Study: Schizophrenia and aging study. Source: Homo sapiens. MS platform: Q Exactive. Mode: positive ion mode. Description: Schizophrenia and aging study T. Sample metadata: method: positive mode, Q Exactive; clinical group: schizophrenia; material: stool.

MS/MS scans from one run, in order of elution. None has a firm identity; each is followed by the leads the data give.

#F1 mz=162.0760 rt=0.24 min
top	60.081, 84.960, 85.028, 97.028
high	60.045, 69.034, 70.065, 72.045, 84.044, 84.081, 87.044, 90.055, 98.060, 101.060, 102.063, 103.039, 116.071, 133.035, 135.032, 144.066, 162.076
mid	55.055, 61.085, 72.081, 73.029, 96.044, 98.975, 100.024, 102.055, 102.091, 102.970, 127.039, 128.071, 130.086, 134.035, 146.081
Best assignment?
Likely formula C6H11NO4 ([M+H]+, ion C6H12NO4+). Confidence 0.70.
Structure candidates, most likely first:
0.07 2-amino-6-(hydroxymethyl)oxane-3,4,5-triol, NC1OC(CO)C(O)C(O)C1O as [M+H-H2O]+
0.04 4-amino-6,8-dioxabicyclo[3.2.1]octane-2,3-diol, NC1C2OCC(O2)C(O)C1O as [M+H]+
0.89 other
Peak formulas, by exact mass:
55.055: C4H7+
60.045: C2H6NO+
60.081: C3H10N+
69.034: C4H5O+ (loss of C2H7NO3)
70.065: C4H8N+ (loss of C2H4O4)
72.045: C3H6NO+ (loss of C3H6O3)
72.081: C4H10N+ (loss of C2H2O4)
73.029: C3H5O2+ (loss of C3H7NO2)
84.044: C4H6NO+ (loss of C2H6O3)
84.081: C5H10N+ (loss of CH2O4)
85.028: C4H5O2+ (loss of C2H7NO2)
87.044: C4H7O2+ (loss of C2H5NO2)
90.055: C3H8NO2+ (loss of C3H4O2)
96.044: C5H6NO+ (loss of CH6O3)
97.028: C5H5O2+ (loss of CH7NO2)
98.060: C5H8NO+ (loss of CH2O2 + H2O)
101.060: C5H9O2+ (loss of CH3NO2)
102.055: C4H8NO2+ (loss of C2H4O2)
103.039: C4H7O3+ (loss of C2H5NO)
116.071: C5H10NO2+ (loss of CH2O2)
127.039: C6H7O3+ (loss of H2O + NH3)
144.066: C6H10NO3+ (loss of H2O)
162.076: C6H12NO4+ precursor

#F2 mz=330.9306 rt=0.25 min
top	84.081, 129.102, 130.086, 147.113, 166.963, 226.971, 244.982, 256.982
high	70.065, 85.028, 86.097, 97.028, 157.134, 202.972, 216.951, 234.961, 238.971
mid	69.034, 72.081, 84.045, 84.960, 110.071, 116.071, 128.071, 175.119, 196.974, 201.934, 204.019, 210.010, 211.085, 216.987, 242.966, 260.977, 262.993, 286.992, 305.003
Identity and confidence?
Fragments with one fitting formula: 130.086 C6H12NO2+, 129.102 C6H13N2O+, 128.071 C6H10NO2+, 116.071 C5H10NO2+, 110.071 C5H8N3+, 97.028 C5H5O2+, 86.097 C5H12N+, 85.028 C4H5O2+, 84.081 C5H10N+, 84.045 C4H6NO+, 72.081 C4H10N+, 70.065 C4H8N+, 69.034 C4H5O+.

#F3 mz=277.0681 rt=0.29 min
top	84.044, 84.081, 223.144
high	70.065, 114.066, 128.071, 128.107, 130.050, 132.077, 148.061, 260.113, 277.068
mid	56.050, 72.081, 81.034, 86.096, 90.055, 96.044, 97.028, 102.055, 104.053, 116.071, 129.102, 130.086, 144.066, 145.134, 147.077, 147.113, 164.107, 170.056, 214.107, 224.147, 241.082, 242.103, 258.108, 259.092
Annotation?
Fragments with one fitting formula: 170.056 C6H8N3O3+, 148.061 C5H10NO4+, 147.077 C5H11N2O3+, 144.066 C6H10NO3+, 130.086 C6H12NO2+, 130.050 C5H8NO3+, 129.102 C6H13N2O+, 128.107 C7H14NO+, 128.071 C6H10NO2+, 116.071 C5H10NO2+, 114.066 C4H8N3O+, 102.055 C4H8NO2+, 97.028 C5H5O2+, 96.044 C5H6NO+, 90.055 C3H8NO2+, 86.096 C5H12N+, 84.081 C5H10N+, 84.044 C4H6NO+, 81.034 C5H5O+, 72.081 C4H10N+, 70.065 C4H8N+, 56.050 C3H6N+.

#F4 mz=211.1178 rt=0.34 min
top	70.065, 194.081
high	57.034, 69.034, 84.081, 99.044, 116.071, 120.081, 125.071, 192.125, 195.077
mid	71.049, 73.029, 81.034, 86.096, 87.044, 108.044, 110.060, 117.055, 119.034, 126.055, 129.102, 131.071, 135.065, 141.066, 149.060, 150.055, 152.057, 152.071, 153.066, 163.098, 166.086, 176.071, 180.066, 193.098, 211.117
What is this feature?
Fragments with one fitting formula: 163.098 C8H11N4+, 153.066 C7H9N2O2+, 152.071 C8H10NO2+, 141.066 C6H9N2O2+, 135.065 C5H11O4+, 129.102 C6H13N2O+, 126.055 C6H8NO2+, 125.071 C6H9N2O+, 116.071 C5H10NO2+, 110.060 C6H8NO+, 108.044 C6H6NO+, 86.096 C5H12N+, 84.081 C5H10N+, 70.065 C4H8N+.

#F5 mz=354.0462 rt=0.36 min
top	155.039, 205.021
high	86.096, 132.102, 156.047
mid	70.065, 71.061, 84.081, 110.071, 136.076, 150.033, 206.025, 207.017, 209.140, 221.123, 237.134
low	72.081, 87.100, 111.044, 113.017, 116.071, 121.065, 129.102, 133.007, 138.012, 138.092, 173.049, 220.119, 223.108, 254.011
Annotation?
Tentatively Famotidine sulfoxide, NC(N)=Nc1nc(CS(=O)CCC(N)=NS(N)(=O)=O)cs1 (C8H15N7O3S3, [M+H]+). Class: Azoles. Confidence 0.66.
Structure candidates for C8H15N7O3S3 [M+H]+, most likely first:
0.66 Famotidine sulfoxide, NC(N)=Nc1nc(CS(=O)CCC(N)=NS(N)(=O)=O)cs1
0.34 other
Peak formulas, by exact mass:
70.065: C4H8N+
71.061: C3H7N2+
110.071: C5H8N3+
150.033: C3H8N3O2S+
155.039: C5H7N4S+
156.047: C5H8N4S+•
205.021: C5H9N4OS2+

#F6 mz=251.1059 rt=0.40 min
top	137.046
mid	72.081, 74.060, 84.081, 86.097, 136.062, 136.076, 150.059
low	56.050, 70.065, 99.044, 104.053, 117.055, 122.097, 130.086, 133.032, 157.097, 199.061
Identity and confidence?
Ion formula C9H19N2O4S+; adduct and structure open.

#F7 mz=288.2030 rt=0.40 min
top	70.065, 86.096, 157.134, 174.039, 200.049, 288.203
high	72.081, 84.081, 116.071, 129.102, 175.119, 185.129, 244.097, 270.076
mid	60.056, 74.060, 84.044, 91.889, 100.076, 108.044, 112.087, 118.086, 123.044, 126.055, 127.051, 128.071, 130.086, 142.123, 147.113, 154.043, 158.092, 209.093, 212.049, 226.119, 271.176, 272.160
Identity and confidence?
Ion formula probably C12H26N5O3+. Confidence 0.71.
Structure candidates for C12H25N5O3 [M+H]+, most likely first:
0.19 LR dipeptide, CC(C)CC(N)C(=O)NC(CCCN=C(N)N)C(=O)O
0.05 isoleucylarginine, CCC(C)C(N)C(=O)NC(CCCN=C(N)N)C(=O)O
0.03 Arginylleucine, CC(C)CC(NC(=O)C(N)CCCNC(=N)N)C(=O)O
0.73 other
Peak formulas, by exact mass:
70.065: C4H8N+
72.081: C4H10N+
74.060: C3H8NO+
84.044: C4H6NO+
84.081: C5H10N+
86.096: C5H12N+
100.076: C5H10NO+
108.044: C6H6NO+
112.087: C5H10N3+
116.071: C5H10NO2+
118.086: C5H12NO2+
123.044: C7H7O2+
126.055: C6H8NO2+
127.051: C5H7N2O2+
128.071: C6H10NO2+
129.102: C6H13N2O+
130.086: C6H12NO2+
142.123: C8H16NO+
147.113: C6H15N2O2+
157.134: C8H17N2O+
158.092: C6H12N3O2+
175.119: C6H15N4O2+
185.129: C9H17N2O2+
271.176: C12H23N4O3+ (loss of NH3)
288.203: C12H26N5O3+ precursor

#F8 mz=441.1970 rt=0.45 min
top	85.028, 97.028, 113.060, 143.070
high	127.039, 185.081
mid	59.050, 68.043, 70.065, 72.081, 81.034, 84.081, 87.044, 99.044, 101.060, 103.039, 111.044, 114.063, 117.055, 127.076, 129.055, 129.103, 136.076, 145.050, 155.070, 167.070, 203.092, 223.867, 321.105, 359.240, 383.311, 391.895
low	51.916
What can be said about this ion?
Fragments with one fitting formula: 167.070 C9H11O3+, 155.070 C8H11O3+, 145.050 C6H9O4+, 143.070 C7H11O3+, 136.076 C8H10NO+, 129.103 C6H13N2O+, 129.055 C6H9O3+, 127.076 C7H11O2+, 127.039 C6H7O3+, 117.055 C5H9O3+, 113.060 C6H9O2+, 111.044 C6H7O2+, 103.039 C4H7O3+, 101.060 C5H9O2+, 99.044 C5H7O2+, 97.028 C5H5O2+, 87.044 C4H7O2+, 85.028 C4H5O2+, 84.081 C5H10N+, 81.034 C5H5O+, 72.081 C4H10N+, 70.065 C4H8N+, 59.050 C3H7O+.

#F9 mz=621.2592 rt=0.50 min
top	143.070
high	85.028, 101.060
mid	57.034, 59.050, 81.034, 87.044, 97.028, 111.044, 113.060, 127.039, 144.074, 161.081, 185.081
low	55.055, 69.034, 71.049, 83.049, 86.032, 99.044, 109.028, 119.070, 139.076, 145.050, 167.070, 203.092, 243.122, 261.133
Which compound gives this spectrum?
Ion formula probably C24H45O18+. Confidence 0.78.
Peak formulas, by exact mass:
57.034: C3H5O+
59.050: C3H7O+
81.034: C5H5O+
83.049: C5H7O+
85.028: C4H5O2+
87.044: C4H7O2+
97.028: C5H5O2+
99.044: C5H7O2+
101.060: C5H9O2+
111.044: C6H7O2+
113.060: C6H9O2+
127.039: C6H7O3+
143.070: C7H11O3+
145.050: C6H9O4+
161.081: C7H13O4+
167.070: C9H11O3+
185.081: C9H13O4+

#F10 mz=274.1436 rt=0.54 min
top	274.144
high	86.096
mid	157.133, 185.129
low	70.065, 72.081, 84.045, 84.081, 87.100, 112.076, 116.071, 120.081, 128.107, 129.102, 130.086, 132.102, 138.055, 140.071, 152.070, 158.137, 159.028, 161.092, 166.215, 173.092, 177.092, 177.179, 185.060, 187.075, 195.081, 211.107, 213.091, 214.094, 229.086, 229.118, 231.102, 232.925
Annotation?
Ion formula probably C16H20NO3+. Another ion of the same compound would help confirm this. Confidence 0.56.
Peak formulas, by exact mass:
70.065: C4H8N+
72.081: C4H10N+
84.081: C5H10N+
86.096: C5H12N+
112.076: C6H10NO+
116.071: C5H10NO2+
130.086: C6H12NO2+
132.102: C6H14NO2+
140.071: C7H10NO2+
185.060: C12H9O2+ (loss of C4H11NO)
213.091: C14H13O2+ (loss of C2H7NO)
229.086: C14H13O3+ (loss of C2H7N)
231.102: C14H15O3+ (loss of C2H5N)
274.144: C16H20NO3+ precursor

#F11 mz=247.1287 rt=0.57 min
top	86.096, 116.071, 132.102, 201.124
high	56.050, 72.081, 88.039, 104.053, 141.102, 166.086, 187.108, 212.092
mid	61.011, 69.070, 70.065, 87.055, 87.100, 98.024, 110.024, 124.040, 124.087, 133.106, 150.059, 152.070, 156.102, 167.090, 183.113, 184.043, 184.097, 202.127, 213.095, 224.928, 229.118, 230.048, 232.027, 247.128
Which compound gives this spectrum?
[M+H]+ of C10H18N2O5; a weak lead is Asp-Ile, CCC(C)C(NC(=O)C(N)CC(=O)O)C(=O)O or something close to it. Confidence 0.63.
Structure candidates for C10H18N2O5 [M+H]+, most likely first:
0.63 Asp-Ile, CCC(C)C(NC(=O)C(N)CC(=O)O)C(=O)O
0.11 aspartylleucine, CC(C)CC(NC(=O)C(N)CC(=O)O)C(=O)O
0.26 other
Peak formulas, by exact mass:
56.050: C3H6N+
69.070: C5H9+
70.065: C4H8N+
72.081: C4H10N+
86.096: C5H12N+
87.055: C3H7N2O+
88.039: C3H6NO2+
98.024: C4H4NO2+
110.024: C5H4NO2+
116.071: C5H10NO2+
124.040: C6H6NO2+
132.102: C6H14NO2+
141.102: C7H13N2O+
152.070: C8H10NO2+ (loss of C2H9NO3)
156.102: C8H14NO2+ (loss of C2H5NO3)
166.086: C9H12NO2+ (loss of CH7NO3)
183.113: C9H15N2O2+ (loss of CH2O2 + H2O)
184.097: C9H14NO3+ (loss of CH5NO2)
187.108: C8H15N2O3+ (loss of C2H4O2)
201.124: C9H17N2O3+ (loss of CH2O2)
212.092: C10H14NO4+ (loss of H2O + NH3)
229.118: C10H17N2O4+ (loss of H2O)
247.128: C10H19N2O5+ precursor

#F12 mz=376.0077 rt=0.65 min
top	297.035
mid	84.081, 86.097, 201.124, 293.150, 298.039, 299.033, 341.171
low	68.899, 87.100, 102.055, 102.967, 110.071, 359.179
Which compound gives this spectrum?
[M+K]+ of C8H15N7O2S3, probably famotidine, NC(N)=Nc1nc(CSCCC(N)=NS(N)(=O)=O)cs1. Another ion of the same compound would help confirm this. Confidence 0.87.
Peak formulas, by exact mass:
102.967: C3H3S2+
297.035: C8H14KN6S2+ (loss of HNO2S)

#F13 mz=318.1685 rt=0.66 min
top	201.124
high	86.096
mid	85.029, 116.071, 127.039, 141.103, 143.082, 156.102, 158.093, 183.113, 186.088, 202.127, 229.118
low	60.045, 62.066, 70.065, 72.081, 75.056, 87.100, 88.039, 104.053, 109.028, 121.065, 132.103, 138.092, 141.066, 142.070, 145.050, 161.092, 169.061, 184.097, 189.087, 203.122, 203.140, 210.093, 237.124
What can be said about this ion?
Fragments with one fitting formula: 158.093 C6H12N3O2+, 156.102 C8H14NO2+, 143.082 C6H11N2O2+, 141.103 C7H13N2O+, 127.039 C6H7O3+, 116.071 C5H10NO2+, 86.096 C5H12N+, 85.029 C4H5O2+.

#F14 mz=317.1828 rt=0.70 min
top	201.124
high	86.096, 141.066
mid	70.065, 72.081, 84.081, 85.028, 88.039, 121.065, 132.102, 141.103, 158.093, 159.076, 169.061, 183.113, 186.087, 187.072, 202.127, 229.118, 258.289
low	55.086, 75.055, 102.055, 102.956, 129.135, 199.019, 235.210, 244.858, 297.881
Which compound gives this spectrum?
Likely formula C13H24N4O5 ([M+H]+, ion C13H25N4O5+). Confidence 0.87.
Peak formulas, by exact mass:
70.065: C4H8N+
72.081: C4H10N+
84.081: C5H10N+
85.028: C4H5O2+
86.096: C5H12N+
88.039: C3H6NO2+
102.055: C4H8NO2+
121.065: C8H9O+
132.102: C6H14NO2+
141.066: C6H9N2O2+
141.103: C7H13N2O+
158.093: C6H12N3O2+
159.076: C6H11N2O3+
169.061: C7H9N2O3+
183.113: C9H15N2O2+
186.087: C7H12N3O3+
187.072: C7H11N2O4+
201.124: C9H17N2O3+
229.118: C10H17N2O4+ (loss of C3H8N2O)

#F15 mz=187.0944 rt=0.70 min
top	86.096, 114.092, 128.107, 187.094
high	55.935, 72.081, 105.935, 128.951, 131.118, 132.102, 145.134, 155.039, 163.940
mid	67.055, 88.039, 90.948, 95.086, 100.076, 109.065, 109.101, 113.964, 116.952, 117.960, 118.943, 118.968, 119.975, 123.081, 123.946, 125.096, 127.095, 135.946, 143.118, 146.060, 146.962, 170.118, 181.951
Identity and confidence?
Fragments with one fitting formula: 114.092 C6H12NO+.

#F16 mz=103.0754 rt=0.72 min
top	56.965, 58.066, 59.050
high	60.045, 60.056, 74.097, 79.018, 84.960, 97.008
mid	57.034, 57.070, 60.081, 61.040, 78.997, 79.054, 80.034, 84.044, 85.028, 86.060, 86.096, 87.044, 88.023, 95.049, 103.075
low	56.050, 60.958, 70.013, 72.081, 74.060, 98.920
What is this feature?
Losses from the precursor: CH2O2 to 57.070. Fragments with one fitting formula: 87.044 C4H7O2+, 60.045 C2H6NO+, 59.050 C3H7O+, 58.066 C3H8N+, 57.070 C4H9+, 57.034 C3H5O+.
